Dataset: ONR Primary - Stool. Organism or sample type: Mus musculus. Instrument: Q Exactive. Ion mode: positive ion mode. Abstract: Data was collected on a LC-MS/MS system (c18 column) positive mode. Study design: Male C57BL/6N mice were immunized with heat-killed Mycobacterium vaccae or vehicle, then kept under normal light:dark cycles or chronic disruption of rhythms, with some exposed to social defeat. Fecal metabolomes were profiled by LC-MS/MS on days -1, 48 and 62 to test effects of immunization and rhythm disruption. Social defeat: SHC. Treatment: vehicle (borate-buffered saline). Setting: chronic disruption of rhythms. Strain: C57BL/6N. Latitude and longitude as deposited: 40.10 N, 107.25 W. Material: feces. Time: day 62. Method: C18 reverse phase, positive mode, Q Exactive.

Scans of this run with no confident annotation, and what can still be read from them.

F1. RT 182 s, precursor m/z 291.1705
57.034 = 23
81.070 = 31
91.054 = 28
93.070 = 27
105.070 = 33
107.086 = 28
109.065 = 70 <C7H9O+>
119.086 = 27
131.086 = 25
133.101 = 24
135.080 = 144 <C9H11O+>
145.100 = 30
149.096 = 26
161.096 = 23
166.087 = 999 <C9H12NO2+>
167.090 = 35
217.160 = 34
273.185 = 77
Annotation: Best ion formula, uncertain: C16H23N2O3+.

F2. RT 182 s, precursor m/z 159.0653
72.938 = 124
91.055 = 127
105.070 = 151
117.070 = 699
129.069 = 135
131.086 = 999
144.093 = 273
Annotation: By mass alone: 105.070 C8H9+, 91.055 C7H7+.

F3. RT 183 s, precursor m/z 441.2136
55.055 = 67 <C4H7+>
72.081 = 77 <C4H10N+>
97.076 = 252 <C5H9N2+>
98.060 = 794 <C5H8NO+>
107.049 = 43 <C7H7O+>
114.103 = 153 <C5H12N3+>
115.087 = 195 <C5H11N2O+>
140.082 = 60 <C6H10N3O+>
157.109 = 255 <C6H13N4O+>
173.060 = 37 <C11H9O2+>
176.107 = 44 <C11H14NO+>
223.075 = 40 <C15H11O2+>
225.091 = 543 <C15H13O2+>
267.102 = 344 <C17H15O3+>
285.112 = 197 <C17H17O4+>
311.091 = 39 <C18H15O5+>
424.188 = 50 <C23H26N3O5+ (loss of NH3)>
441.213 = 999 <C23H29N4O5+ (precursor)>
Annotation: Ion C23H29N4O5+, likely [M+H]+ of C23H28N4O5; structure open.
Chance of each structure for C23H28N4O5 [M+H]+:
  N=C(N)NCCCCNC(=O)C1c2cc(CCC(=O)O)ccc2OC1c1ccc(O)cc1 (in silico) 0.13
  N=C(N)NCCCCNC(=O)C1C(c2ccc(O)cc2)C(C(=O)O)C1c1ccc(O)cc1 (in silico) 0.03
  none of these 0.84

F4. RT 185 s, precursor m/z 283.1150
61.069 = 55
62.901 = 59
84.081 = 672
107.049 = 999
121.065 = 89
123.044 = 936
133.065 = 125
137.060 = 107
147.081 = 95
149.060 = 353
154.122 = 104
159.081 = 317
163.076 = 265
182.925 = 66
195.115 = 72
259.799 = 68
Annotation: By mass alone: 121.065 C8H9O+, 107.049 C7H7O+, 84.081 C5H10N+. Possible markers: 84.081 (lysine or pipecolate immonium).

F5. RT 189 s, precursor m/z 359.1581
84.081 = 19
86.097 = 16
92.934 = 11
138.121 = 14
146.057 = 24 <C7H9NNaO+>
150.029 = 14
203.056 = 15
204.063 = 491 <C9H11NNaO3+>
205.067 = 13
206.042 = 104 <C8H9NNaO4+>
223.258 = 14
272.940 = 13
359.158 = 999 <C17H24N2NaO5+ (precursor)>
Annotation: Best ion formula, uncertain: C17H24N2NaO5+.

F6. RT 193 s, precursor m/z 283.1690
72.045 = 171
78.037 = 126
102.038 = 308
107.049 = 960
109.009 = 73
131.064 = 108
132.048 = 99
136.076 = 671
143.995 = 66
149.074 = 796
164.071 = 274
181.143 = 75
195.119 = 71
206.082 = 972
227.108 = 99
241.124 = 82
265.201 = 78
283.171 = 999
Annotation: By mass alone: 107.049 C7H7O+, 72.045 C3H6NO+.

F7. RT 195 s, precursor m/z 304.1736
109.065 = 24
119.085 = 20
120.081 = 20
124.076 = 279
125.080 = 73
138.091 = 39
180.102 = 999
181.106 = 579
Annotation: Ion formula C17H23N2O3+; adduct and structure open. The selected precursor is its M+1 isotope peak.

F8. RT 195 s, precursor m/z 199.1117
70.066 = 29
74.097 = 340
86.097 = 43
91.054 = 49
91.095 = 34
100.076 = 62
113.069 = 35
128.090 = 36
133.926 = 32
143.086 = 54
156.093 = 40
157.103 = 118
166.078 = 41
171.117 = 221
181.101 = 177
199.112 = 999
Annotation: Mass differences fit H2O to 181.101, CO to 171.117, C2H2O to 157.103. By mass alone: 171.117 C13H15+, 143.086 C11H11+, 91.054 C7H7+, 74.097 C4H12N+.

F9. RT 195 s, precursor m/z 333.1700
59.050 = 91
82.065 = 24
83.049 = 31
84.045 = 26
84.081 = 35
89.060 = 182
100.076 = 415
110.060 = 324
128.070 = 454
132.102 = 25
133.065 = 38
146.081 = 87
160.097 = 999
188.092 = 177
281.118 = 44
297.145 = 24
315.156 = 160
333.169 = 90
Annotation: By mass alone: 160.097 C7H14NO3+, 146.081 C6H12NO3+, 110.060 C6H8NO+, 100.076 C5H10NO+, 89.060 C4H9O2+, 59.050 C3H7O+. Possible markers: 89.060 (polyethylene glycol unit).

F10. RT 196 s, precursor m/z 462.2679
119.086 = 61 <C9H11+>
126.022 = 999 <C2H8NO3S+>
145.102 = 73 <C11H13+>
159.117 = 191 <C12H15+>
185.133 = 72 <C14H17+>
199.148 = 216 <C15H19+>
201.165 = 82 <C15H21+>
208.064 = 432 <C7H14NO4S+>
209.133 = 401 <C16H17+>
227.143 = 312 <C16H19O+>
227.178 = 222
241.195 = 64 <C18H25+>
319.243 = 334 <C24H31+>
320.246 = 58
337.253 = 701 <C24H33O+>
338.258 = 59
398.334 = 68
462.266 = 781 <C26H40NO4S+ (precursor)>
Annotation: Best ion formula, uncertain: C26H40NO4S+.

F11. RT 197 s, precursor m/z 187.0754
55.055 = 48 <C4H7+>
72.902 = 49
84.081 = 58
88.022 = 198
91.054 = 86 <C7H7+ (loss of C5H4O2)>
105.070 = 105 <C8H9+ (loss of C4H2O2)>
107.086 = 49
117.070 = 86 <C9H9+ (loss of C3H2O2)>
119.085 = 69
131.086 = 423 <C10H11+ (loss of C2O2)>
145.065 = 999 <C10H9O+ (loss of C2H2O)>
145.101 = 666
158.108 = 47
159.081 = 255 <C11H11O+ (loss of CO)>
159.117 = 351
169.101 = 80
173.149 = 71
187.076 = 876 <C12H11O2+ (precursor)>
Annotation: Best ion formula, uncertain: C12H11O2+.

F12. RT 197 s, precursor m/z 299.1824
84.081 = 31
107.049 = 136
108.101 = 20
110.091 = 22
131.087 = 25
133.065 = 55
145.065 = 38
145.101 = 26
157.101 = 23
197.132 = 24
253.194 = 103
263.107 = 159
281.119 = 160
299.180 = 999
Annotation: By mass alone: 157.101 C12H13+, 145.101 C11H13+, 84.081 C5H10N+. Possible markers: 84.081 (lysine or pipecolate immonium).

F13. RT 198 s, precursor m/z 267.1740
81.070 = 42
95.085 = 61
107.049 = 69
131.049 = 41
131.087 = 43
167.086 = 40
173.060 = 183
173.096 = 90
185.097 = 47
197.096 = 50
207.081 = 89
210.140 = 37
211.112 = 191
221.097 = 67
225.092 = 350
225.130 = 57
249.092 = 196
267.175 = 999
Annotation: Likely calcium adduct ion: CaC13H27N2O+.

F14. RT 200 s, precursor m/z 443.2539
84.081 = 48 <C5H10N+>
93.045 = 42 <C5H5N2+>
107.050 = 221 <C7H7O+>
130.123 = 489 <C7H16NO+>
184.154 = 39
206.118 = 999 <C12H16NO2+>
240.999 = 53
266.304 = 40
277.192 = 245 <C16H25N2O2+>
278.176 = 188 <C16H24NO3+>
281.291 = 42
295.202 = 305 <C16H27N2O3+>
443.258 = 225 <C25H35N2O5+ (precursor)>
Annotation: Ion C25H35N2O5+, likely [M+H]+ of C25H34N2O5; structure open.
Chance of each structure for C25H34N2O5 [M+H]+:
  O=C(CCc1ccc(O)cc1)NCCCN(CCCCO)C(=O)CCc1ccc(O)cc1 (in silico) 0.18
  none of these 0.82

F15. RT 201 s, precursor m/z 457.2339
84.081 = 50 <C5H10N+>
86.091 = 51
107.049 = 216 <C7H7O+>
125.108 = 88 <C7H13N2+>
126.091 = 642 <C7H12NO+>
134.934 = 56
143.118 = 200 <C7H15N2O+>
144.102 = 628 <C7H14NO2+>
206.118 = 999 <C12H16NO2+>
275.177 = 59 <C16H23N2O2+>
291.170 = 367 <C16H23N2O3+>
292.154 = 106 <C16H22NO4+>
309.180 = 575 <C16H25N2O4+>
359.328 = 53
457.233 = 109 <C25H33N2O6+ (precursor)>
Annotation: Best ion formula, uncertain: C25H33N2O6+.
Chance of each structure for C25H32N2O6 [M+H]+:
  O=C(O)CCCN(CCCNC(=O)CCc1ccc(O)cc1)C(=O)CCc1ccc(O)cc1 (in silico) 0.12
  none of these 0.88

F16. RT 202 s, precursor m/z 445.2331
72.081 = 600 <C4H10N+>
137.060 = 536 <C8H9O2+>
179.070 = 183 <C10H11O3+>
249.160 = 69 <C14H21N2O2+>
250.144 = 999 <C14H20NO3+>
251.148 = 78
267.170 = 815 <C14H23N2O3+>
268.174 = 52
445.234 = 195 <C24H33N2O6+ (precursor)>
Annotation: Tentatively JBIR-94, COc1cc(CCC(=O)NCCCCNC(=O)CCc2ccc(O)c(OC)c2)ccc1O (C24H32N2O6, [M+H]+).
Chance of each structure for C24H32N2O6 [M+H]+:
  JBIR-94, COc1cc(CCC(=O)NCCCCNC(=O)CCc2ccc(O)c(OC)c2)ccc1O 0.70
  none of these 0.30

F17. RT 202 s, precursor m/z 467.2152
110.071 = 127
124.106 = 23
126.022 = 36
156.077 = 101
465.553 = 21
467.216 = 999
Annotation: Ion formula C24H32N2NaO6+; adduct and structure open. Another ion of the same compound would help confirm this.

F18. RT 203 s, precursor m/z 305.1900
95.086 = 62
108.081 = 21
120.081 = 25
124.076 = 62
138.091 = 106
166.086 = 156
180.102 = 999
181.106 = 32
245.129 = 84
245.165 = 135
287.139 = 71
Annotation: By mass alone: 95.086 C7H11+.

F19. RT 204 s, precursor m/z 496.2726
95.085 = 111 <C7H11+>
119.086 = 81 <C9H11+>
126.022 = 999 <C2H8NO3S+>
145.102 = 95 <C11H13+>
169.188 = 75
185.133 = 85 <C14H17+>
208.064 = 327 <C7H14NO4S+>
209.131 = 93
211.148 = 110 <C16H19+>
225.165 = 84
307.244 = 72 <C23H31+>
317.227 = 134 <C24H29+>
335.237 = 506 <C24H31O+>
353.248 = 381 <C24H33O2+>
378.026 = 74
460.254 = 78 <C26H38NO4S+ (loss of 2 H2O)>
478.261 = 261 <C26H40NO5S+ (loss of H2O)>
496.273 = 159 <C26H42NO6S+ (precursor)>
Annotation: [M+H-H2O]+ of C26H43NO7S; probably CC(CCC(=O)NCCS(=O)(=O)O)C1CCC2C3C(O)CC4CC(=O)CCC4(C)C3CC(O)C12C or a near isomer.
Chance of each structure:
  CC(CCC(=O)NCCS(=O)(=O)O)C1CCC2C3C(O)CC4CC(=O)CCC4(C)C3CC(O)C12C as [M+H-H2O]+ 0.19
  CC(CCC(=O)NCCS(=O)(=O)O)C1CCC2C3CCC4CC(=O)CCC4(C)C3=CC(O)C12C as [M+H]+ (in silico) 0.11
  none of these 0.70

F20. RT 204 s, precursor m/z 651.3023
124.076 = 78 <C7H10NO+>
140.071 = 380 <C7H10NO2+>
166.086 = 562 <C9H12NO2+>
174.056 = 168 <C10H8NO2+>
261.124 = 97 <C14H17N2O3+>
297.123 = 257 <C17H17N2O3+>
307.166 = 64 <C16H23N2O4+>
309.122 = 146 <C15H19NO6+•>
310.131 = 91
313.118 = 188 <C17H17N2O4+>
337.119 = 999 <C19H17N2O4+>
338.124 = 289
339.134 = 253 <C19H19N2O4+>
340.141 = 75 <C16H22NO7+>
369.145 = 185 <C20H21N2O5+>
371.159 = 182 <C20H23N2O5+>
385.141 = 68 <C20H21N2O6+>
478.197 = 265 <C26H28N3O6+>
Annotation: Ion C34H43N4O9+, likely [M+H]+ of C34H42N4O9; structure open.

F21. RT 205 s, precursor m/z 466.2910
95.060 = 24
110.071 = 787 <C5H8N3+>
156.077 = 999 <C6H10N3O2+>
466.293 = 439 <C24H40N3O6+ (precursor)>
Annotation: Best ion formula, uncertain: C24H40N3O6+.

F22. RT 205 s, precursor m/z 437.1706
72.081 = 878 <C4H10N+>
86.096 = 165 <C5H12N+>
170.134 = 21
349.070 = 95 <C20H13O6+ (loss of C4H12N2)>
366.098 = 107 <C20H16NO6+ (loss of C4H9N)>
378.098 = 999 <C21H16NO6+ (loss of C3H9N)>
379.101 = 136
379.254 = 23
420.145 = 750 <C24H22NO6+ (loss of NH3)>
421.146 = 88
437.170 = 401 <C24H25N2O6+ (precursor)>
Annotation: Best ion formula, uncertain: C24H25N2O6+.

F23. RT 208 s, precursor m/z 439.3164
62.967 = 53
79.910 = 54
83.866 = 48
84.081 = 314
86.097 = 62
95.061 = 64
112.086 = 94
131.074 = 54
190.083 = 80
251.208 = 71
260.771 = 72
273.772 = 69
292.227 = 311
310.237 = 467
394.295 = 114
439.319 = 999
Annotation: Candidate ion formulas, none certain: C24H43N2O5+ (score 0.75, explains 59%). If C24H43N2O5+: fragments: 394.295 C23H40NO4+, 310.237 C18H32NO3+, 292.227 C18H30NO2+, 95.061 C5H7N2+, 86.097 C5H12N+, 84.081 C5H10N+. Mass differences fit CH3NO to 394.295.

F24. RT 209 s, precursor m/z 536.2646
68.923 = 38
148.004 = 652
201.966 = 42
209.767 = 46
393.241 = 147
411.251 = 999 <C24H36NaO4+>
412.254 = 69
449.084 = 46
536.266 = 90 <C26H43NNaO7S+ (precursor)>
Annotation: [M+Na]+ of C26H43NO7S; probably CC(CCC(=O)NCCS(=O)(=O)O)C1CCC2C3C(O)CC4CC(=O)CCC4(C)C3CC(O)C12C or a near isomer.
Chance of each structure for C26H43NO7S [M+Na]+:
  CC(CCC(=O)NCCS(=O)(=O)O)C1CCC2C3C(O)CC4CC(=O)CCC4(C)C3CC(O)C12C 0.29
  none of these 0.71

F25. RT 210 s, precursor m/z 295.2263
69.070 = 449 <C5H9+>
81.070 = 442 <C6H9+>
93.070 = 442 <C7H9+>
95.086 = 527 <C7H11+>
107.085 = 192 <C8H11+>
119.086 = 170 <C9H11+>
121.101 = 414 <C9H13+>
123.080 = 197 <C8H11O+>
125.096 = 162 <C8H13O+>
135.117 = 157 <C10H15+>
149.132 = 164 <C11H17+>
221.097 = 160
225.093 = 163
249.091 = 505
253.086 = 447
267.101 = 999
277.087 = 165
277.216 = 406 <C18H29O2+ (loss of H2O)>
Annotation: Ion formula C18H31O3+; adduct and structure open.
